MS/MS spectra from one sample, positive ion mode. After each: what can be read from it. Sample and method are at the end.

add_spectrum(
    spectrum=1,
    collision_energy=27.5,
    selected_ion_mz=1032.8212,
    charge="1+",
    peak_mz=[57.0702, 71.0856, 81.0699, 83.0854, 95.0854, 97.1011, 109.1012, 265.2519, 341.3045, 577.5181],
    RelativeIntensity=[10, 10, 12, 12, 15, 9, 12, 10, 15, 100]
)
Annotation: Small ions: 109.1012 C8H13+, 97.1011 C7H13+, 95.0854 C7H11+, 83.0854 C6H11+, 81.0699 C6H9+, 71.0856 C5H11+, 57.0702 C4H9+. No confident formula. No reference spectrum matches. Retention time: 22.8 min.

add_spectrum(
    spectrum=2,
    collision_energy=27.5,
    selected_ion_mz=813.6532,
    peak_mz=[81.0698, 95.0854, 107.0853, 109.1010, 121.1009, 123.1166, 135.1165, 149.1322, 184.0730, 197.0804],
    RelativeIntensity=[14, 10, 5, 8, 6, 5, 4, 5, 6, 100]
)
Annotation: Small ions: 149.1322 C11H17+, 123.1166 C9H15+, 121.1009 C9H13+, 109.1010 C8H13+, 95.0854 C7H11+, 81.0698 C6H9+. No confident formula. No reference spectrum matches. Retention time: 22.5 min.

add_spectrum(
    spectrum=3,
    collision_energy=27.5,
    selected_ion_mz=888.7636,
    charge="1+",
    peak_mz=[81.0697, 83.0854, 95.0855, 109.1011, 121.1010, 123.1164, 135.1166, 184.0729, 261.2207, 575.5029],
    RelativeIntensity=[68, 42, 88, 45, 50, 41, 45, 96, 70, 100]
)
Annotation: Small ions: 135.1166 C10H15+, 123.1164 C9H15+, 121.1010 C9H13+, 109.1011 C8H13+, 95.0855 C7H11+, 83.0854 C6H11+, 81.0697 C6H9+. No confident formula. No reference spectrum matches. Retention time: 22.5 min.

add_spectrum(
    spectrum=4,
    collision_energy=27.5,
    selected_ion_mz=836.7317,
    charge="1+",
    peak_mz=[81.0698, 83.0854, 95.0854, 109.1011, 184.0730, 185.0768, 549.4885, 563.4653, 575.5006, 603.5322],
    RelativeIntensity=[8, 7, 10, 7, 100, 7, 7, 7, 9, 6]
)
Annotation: Small ions: 109.1011 C8H13+, 95.0854 C7H11+, 83.0854 C6H11+, 81.0698 C6H9+. No confident formula. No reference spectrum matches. Retention time: 22.7 min.

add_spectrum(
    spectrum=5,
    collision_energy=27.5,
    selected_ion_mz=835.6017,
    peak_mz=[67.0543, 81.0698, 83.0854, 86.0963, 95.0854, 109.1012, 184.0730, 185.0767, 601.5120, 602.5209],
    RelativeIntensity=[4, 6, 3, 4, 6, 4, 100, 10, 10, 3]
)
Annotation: Likely the lipid PC 40:6 (C48H84NO8P, [M+H]+). What was isolated is the M+1 isotope of that ion. Confidence 0.70. Retention time: 22.6 min.

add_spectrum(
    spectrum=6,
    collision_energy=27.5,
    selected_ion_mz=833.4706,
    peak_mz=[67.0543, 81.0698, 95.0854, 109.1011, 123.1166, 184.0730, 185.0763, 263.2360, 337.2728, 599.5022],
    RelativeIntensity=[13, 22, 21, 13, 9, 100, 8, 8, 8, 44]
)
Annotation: Small ions: 123.1166 C9H15+, 109.1011 C8H13+, 95.0854 C7H11+, 81.0698 C6H9+, 67.0543 C5H7+. No confident formula. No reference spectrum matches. Retention time: 22.6 min.

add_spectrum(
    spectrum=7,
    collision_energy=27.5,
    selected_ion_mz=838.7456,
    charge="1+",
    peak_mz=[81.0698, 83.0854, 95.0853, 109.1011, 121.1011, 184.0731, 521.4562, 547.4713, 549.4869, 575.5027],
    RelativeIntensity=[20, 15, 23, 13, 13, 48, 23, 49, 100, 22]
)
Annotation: Small ions: 121.1011 C9H13+, 109.1011 C8H13+, 95.0853 C7H11+, 83.0854 C6H11+, 81.0698 C6H9+. No confident formula. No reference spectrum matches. Retention time: 22.6 min.

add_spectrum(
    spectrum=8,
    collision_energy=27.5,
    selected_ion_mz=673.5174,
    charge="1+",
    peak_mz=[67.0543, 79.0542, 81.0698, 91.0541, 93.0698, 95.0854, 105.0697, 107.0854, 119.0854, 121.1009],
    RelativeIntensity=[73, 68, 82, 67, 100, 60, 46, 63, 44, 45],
    ion=["C5H7+", "C6H7+", "C6H9+", "C7H7+", "C7H9+", "C7H11+", "C8H9+", "C8H11+", "C9H11+", "C9H13+"]
)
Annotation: Tentative composition C45H69O4+. Retention time: 22.5 min.

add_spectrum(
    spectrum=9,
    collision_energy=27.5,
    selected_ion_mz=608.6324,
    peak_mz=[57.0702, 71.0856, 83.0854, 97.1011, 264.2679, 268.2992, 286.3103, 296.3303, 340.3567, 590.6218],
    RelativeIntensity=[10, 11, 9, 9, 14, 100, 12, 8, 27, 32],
    ion=["C4H9+", "C5H11+", "C6H11+", "C7H13+", "C18H34N+", "C18H38N+", "C18H40NO+", "C20H42N+", "C22H46NO+", "C40H80NO+"]
)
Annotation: C40H82NO2+; most likely C40H81NO2 as [M+H]+. No structure assigned. Confidence 0.84. The spectrum may be mixed. Retention time: 22.8 min.
Structure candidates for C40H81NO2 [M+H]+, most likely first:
N-[(2S,3R)-3-hydroxyoctadecan-2-yl]docosanamide, CCCCCCCCCCCCCCCCCCCCCC(=O)NC(C)C(O)CCCCCCCCCCCCCCC 0.30
other 0.70

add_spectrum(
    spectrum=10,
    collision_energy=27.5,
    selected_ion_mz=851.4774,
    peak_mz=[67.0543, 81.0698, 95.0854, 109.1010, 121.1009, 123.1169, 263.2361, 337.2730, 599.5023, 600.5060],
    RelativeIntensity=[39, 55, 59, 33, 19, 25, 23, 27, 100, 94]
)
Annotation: Small ions: 123.1169 C9H15+, 121.1009 C9H13+, 109.1010 C8H13+, 95.0854 C7H11+, 81.0698 C6H9+, 67.0543 C5H7+. No confident formula. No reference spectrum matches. Retention time: 22.6 min.

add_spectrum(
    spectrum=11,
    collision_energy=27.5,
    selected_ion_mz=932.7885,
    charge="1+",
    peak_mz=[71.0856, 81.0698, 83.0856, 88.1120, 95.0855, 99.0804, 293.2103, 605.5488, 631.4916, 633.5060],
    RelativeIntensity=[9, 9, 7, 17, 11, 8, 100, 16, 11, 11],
    ion=["C5H11+", "C6H9+", "C6H11+", "", "C7H11+", "C6H11O+", "C18H29O3+", "C39H73O4+", "C39H67O6+", "C39H69O6+"]
)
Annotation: Tentative composition C57H106NO8+. Confidence 0.78. Retention time: 22.8 min.

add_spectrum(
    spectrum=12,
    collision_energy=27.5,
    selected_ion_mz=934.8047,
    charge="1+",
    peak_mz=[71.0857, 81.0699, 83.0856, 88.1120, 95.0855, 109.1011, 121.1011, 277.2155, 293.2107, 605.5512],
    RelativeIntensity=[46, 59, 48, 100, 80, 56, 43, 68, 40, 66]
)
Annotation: Small ions: 121.1011 C9H13+, 109.1011 C8H13+, 95.0855 C7H11+, 88.1120 C5H14N+, 83.0856 C6H11+, 81.0699 C6H9+, 71.0857 C5H11+. No confident formula. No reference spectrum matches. Retention time: 22.7 min.

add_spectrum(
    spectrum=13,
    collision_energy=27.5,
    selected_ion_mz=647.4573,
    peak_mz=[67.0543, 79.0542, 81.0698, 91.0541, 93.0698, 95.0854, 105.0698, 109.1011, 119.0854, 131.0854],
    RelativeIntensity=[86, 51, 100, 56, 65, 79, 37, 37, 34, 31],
    ion=["C5H7+", "C6H7+", "C6H9+", "C7H7+", "C7H9+", "C7H11+", "C8H9+", "C8H13+", "C9H11+", "C10H11+"]
)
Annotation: Tentative composition C42H64O3P+. The call may need more than this one scan. Confidence 0.54. The spectrum may be mixed. Retention time: 22.5 min.
Structure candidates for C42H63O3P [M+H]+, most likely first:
Irgafos 168, CC(C)(C)c1ccc(OP(Oc2ccc(C(C)(C)C)cc2C(C)(C)C)Oc2ccc(C(C)(C)C)cc2C(C)(C)C)c(C(C)(C)C)c1 0.23
tris(3,5-ditert-butylphenyl) phosphite, CC(C)(C)c1cc(OP(Oc2cc(C(C)(C)C)cc(C(C)(C)C)c2)Oc2cc(C(C)(C)C)cc(C(C)(C)C)c2)cc(C(C)(C)C)c1 0.03
other 0.74

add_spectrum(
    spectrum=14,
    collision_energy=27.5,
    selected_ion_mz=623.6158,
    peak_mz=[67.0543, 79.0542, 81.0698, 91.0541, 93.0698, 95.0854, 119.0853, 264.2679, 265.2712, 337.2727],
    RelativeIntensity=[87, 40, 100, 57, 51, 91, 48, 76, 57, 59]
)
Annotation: Lipid Cer 40:1;O2 (C40H79NO3, [M+H]+); chains and positions are not fixed. What was isolated is the M+1 isotope of that ion. Confidence 0.91. The spectrum may be mixed. Retention time: 22.6 min.

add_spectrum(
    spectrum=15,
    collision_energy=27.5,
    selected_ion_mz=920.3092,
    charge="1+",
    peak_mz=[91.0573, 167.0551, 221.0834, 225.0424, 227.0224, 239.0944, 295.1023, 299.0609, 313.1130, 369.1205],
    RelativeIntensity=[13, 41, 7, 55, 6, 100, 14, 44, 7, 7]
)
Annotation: Reads as siloxane background ion. Confidence 0.95. Retention time: 22.6 min.

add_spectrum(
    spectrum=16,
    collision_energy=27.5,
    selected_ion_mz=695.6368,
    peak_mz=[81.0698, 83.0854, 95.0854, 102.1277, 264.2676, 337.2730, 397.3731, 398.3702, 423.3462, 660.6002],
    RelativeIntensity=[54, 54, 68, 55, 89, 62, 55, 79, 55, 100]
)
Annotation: Ion formula C43H84NO5+; adduct and structure open. Class: Glycerolipids. What was isolated is the M+1 isotope of that ion. Confidence 0.97. Retention time: 22.8 min.

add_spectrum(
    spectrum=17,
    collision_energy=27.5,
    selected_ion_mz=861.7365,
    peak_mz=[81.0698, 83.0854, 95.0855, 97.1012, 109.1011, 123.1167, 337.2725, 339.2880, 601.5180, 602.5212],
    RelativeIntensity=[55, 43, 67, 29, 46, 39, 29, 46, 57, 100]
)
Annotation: Small ions: 123.1167 C9H15+, 109.1011 C8H13+, 97.1012 C7H13+, 95.0855 C7H11+, 83.0854 C6H11+, 81.0698 C6H9+. No confident formula. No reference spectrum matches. Retention time: 22.8 min.

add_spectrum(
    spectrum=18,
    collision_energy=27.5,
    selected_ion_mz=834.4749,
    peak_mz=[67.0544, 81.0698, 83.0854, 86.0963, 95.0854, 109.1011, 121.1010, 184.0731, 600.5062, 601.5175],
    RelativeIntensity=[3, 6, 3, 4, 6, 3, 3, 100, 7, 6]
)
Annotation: Small ions: 95.0854 C7H11+, 81.0698 C6H9+. No confident formula. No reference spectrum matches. The spectrum may be mixed. Retention time: 22.7 min.

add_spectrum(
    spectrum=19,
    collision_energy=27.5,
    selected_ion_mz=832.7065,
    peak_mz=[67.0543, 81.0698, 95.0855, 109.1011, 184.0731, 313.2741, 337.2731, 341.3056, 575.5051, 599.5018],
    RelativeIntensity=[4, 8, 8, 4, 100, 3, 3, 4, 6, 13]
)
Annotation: Small ions: 95.0855 C7H11+, 81.0698 C6H9+. No confident formula. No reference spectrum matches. Retention time: 22.6 min.

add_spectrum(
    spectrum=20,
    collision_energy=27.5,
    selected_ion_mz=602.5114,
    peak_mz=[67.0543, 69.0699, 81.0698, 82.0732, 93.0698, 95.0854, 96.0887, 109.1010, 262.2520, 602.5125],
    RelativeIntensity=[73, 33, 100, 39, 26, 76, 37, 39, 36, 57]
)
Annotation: Small ions: 109.1010 C8H13+, 95.0854 C7H11+, 93.0698 C7H9+, 81.0698 C6H9+, 69.0699 C5H9+, 67.0543 C5H7+. Formula candidates: C38H68NO4+, score 0.21. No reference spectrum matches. Retention time: 22.6 min.

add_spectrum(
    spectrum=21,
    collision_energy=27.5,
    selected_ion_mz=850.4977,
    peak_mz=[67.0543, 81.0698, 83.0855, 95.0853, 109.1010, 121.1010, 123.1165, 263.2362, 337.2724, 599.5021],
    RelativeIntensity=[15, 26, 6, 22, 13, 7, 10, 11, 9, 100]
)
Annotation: Small ions: 123.1165 C9H15+, 121.1010 C9H13+, 109.1010 C8H13+, 95.0853 C7H11+, 83.0855 C6H11+, 81.0698 C6H9+, 67.0543 C5H7+. No confident formula. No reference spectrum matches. Retention time: 22.6 min.

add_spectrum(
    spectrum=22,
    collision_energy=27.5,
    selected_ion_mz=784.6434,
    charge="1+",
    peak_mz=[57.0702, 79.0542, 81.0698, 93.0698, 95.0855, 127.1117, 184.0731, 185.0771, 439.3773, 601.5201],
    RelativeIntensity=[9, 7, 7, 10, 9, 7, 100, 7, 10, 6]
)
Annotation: Small ions: 127.1117 C8H15O+, 95.0855 C7H11+, 93.0698 C7H9+, 81.0698 C6H9+, 79.0542 C6H7+, 57.0702 C4H9+. No confident formula. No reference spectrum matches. Retention time: 22.7 min.

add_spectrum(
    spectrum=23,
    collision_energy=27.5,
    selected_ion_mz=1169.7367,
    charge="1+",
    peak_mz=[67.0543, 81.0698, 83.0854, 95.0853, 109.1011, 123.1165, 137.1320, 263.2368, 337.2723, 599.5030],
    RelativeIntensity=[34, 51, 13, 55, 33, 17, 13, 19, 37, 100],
    ion=["C5H7+", "C6H9+", "C6H11+", "C7H11+", "C8H13+", "C9H15+", "C10H17+", "C18H31O+", "C21H37O3+", ""]
)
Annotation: Tentative composition C63H111O15P2+. Another ion of the same compound would help confirm this. Confidence 0.78. Retention time: 22.6 min.

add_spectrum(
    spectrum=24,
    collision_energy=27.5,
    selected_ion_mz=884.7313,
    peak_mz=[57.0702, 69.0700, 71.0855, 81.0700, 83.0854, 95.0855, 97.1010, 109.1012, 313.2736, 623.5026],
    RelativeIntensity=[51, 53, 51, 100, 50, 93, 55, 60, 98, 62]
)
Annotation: Small ions: 109.1012 C8H13+, 97.1010 C7H13+, 95.0855 C7H11+, 83.0854 C6H11+, 81.0700 C6H9+, 71.0855 C5H11+, 69.0700 C5H9+, 57.0702 C4H9+. No confident formula. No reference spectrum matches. Retention time: 22.8 min.

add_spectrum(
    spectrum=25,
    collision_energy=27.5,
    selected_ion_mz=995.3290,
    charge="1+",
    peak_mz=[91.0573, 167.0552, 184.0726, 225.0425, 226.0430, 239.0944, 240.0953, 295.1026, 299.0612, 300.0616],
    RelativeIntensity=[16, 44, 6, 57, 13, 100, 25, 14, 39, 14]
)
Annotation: Reads as siloxane background ion. Confidence 0.95. Retention time: 22.8 min.

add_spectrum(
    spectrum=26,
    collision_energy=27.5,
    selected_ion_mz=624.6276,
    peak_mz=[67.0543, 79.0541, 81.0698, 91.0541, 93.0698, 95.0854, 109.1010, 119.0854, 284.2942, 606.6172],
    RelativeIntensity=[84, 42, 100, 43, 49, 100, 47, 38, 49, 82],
    ion=["C5H7+", "C6H7+", "C6H9+", "C7H7+", "C7H9+", "C7H11+", "C8H13+", "C9H11+", "C18H38NO+", "C40H80NO2+"]
)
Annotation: Likely the lipid Cer 40:0;O2 (C40H81NO3, [M+H]+). Confidence 0.77. The spectrum may be mixed. Retention time: 22.6 min.

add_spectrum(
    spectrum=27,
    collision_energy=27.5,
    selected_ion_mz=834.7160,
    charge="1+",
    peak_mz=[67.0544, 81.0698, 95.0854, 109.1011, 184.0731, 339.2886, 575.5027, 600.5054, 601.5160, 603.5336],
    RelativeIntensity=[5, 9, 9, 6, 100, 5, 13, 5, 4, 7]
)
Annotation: Small ions: 109.1011 C8H13+, 95.0854 C7H11+, 81.0698 C6H9+. No confident formula. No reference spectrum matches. Retention time: 22.8 min.

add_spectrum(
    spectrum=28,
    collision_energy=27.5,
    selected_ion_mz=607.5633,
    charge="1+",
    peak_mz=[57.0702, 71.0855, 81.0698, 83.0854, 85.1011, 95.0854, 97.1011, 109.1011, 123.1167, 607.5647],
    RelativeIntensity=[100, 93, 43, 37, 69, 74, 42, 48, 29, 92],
    ion=["C4H9+", "C5H11+", "C6H9+", "C6H11+", "C6H13+", "C7H11+", "C7H13+", "C8H13+", "C9H15+", "precursor"]
)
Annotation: C39H75O4+; most likely C39H76O5 as [M+H-H2O]+. No structure assigned. Confidence 0.88. Retention time: 22.7 min.

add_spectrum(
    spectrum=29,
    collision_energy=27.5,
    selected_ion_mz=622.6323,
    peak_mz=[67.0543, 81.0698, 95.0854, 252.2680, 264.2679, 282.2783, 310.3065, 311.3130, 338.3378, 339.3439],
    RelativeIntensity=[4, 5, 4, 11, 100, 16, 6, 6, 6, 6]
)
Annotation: C40H81N2O2+; most likely C40H80N2O2 as [M+H]+. No structure assigned. What was isolated is the M+1 isotope of that ion. Confidence 0.89. The spectrum may be mixed. Retention time: 22.7 min.

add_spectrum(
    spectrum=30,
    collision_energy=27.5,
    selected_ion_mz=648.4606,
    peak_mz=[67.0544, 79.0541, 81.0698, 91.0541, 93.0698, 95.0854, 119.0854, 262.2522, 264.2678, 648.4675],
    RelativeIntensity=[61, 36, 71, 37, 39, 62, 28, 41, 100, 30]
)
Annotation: Formula candidates: C41H62NO5+, score 0.81; C34H67NO8P+, score 0.09. Under C41H62NO5+: fragments: 264.2678 C18H34N+, 262.2522 C18H32N+, 119.0854 C9H11+, 95.0854 C7H11+, 93.0698 C7H9+, 91.0541 C7H7+, 81.0698 C6H9+, 79.0541 C6H7+, 67.0544 C5H7+. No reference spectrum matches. The spectrum may be mixed. Retention time: 22.6 min.

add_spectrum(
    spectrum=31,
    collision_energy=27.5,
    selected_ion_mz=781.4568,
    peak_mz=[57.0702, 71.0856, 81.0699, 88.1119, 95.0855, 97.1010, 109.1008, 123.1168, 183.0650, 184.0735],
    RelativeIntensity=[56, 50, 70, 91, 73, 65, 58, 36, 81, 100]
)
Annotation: Small ions: 123.1168 C9H15+, 109.1008 C8H13+, 97.1010 C7H13+, 95.0855 C7H11+, 88.1119 C5H14N+, 81.0699 C6H9+, 71.0856 C5H11+, 57.0702 C4H9+. No confident formula. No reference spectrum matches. Retention time: 22.7 min.

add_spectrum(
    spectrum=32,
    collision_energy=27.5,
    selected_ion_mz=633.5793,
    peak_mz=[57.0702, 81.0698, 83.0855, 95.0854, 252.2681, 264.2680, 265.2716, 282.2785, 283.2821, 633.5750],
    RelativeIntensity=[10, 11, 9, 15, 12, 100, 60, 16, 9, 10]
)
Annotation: Small ions: 95.0854 C7H11+, 83.0855 C6H11+, 81.0698 C6H9+, 57.0702 C4H9+. No confident formula. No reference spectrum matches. Retention time: 22.7 min.

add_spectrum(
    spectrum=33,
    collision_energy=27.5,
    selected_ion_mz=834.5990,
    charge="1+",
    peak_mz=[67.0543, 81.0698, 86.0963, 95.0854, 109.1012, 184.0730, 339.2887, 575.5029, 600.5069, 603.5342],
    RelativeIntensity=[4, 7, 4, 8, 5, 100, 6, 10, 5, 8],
    ion=["C5H7+", "C6H9+", "", "C7H11+", "C8H13+", "", "C21H39O3+", "C37H67O4+", "", "C39H71O4+"]
)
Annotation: Likely the lipid PC 40:6 (C48H84NO8P, [M+H]+). Confidence 0.83. The spectrum may be mixed. Retention time: 22.8 min.

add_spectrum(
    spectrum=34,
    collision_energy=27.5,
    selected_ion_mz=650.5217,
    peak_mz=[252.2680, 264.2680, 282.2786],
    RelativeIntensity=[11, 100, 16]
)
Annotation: Formula candidates: C34H73N3O6P+, score 0.58. The first would be C34H72N3O6P as [M+H]+. Under C34H73N3O6P+: fragment formulas: 282.2786 C18H36NO+, 264.2680 C18H34N+, 252.2680 C17H34N+. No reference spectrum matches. The spectrum may be mixed. Retention time: 22.8 min.

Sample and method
MS platform: Thermo Q Exactive Orbitrap
Sample metadata: run type: pooled QC; method: positive mode; treatment: Control Diet; chromatography: Reversed phase; Imtakt Cadenza CD-C18 (150 x 2.1mm, 3um); sample source: Heart; genotype: WT
Title: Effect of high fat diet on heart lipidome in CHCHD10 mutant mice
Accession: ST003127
